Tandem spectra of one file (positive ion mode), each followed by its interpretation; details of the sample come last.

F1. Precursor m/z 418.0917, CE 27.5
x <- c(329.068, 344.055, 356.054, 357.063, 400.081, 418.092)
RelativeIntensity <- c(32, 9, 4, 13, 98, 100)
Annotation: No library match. Formula candidates: C23H16NO7+ 0.83; C15H20N3O9S+ 0.16. Mass differences fit H2O to 400.081.

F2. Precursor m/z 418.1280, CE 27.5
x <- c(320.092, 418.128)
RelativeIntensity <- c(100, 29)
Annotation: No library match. Formula candidates: C24H20NO6+ 0.64; C16H24N3O8S+ 0.34.

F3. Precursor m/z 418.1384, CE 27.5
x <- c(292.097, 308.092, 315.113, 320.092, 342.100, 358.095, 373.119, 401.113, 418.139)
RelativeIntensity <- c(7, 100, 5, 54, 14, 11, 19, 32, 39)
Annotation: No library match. Formula candidates: C23H20N3O5+ 0.41. Mass differences fit NH3 to 401.113.

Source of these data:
Source given for the study: Coptis chinensis
Mass spectrometer: Q Exactive
Project: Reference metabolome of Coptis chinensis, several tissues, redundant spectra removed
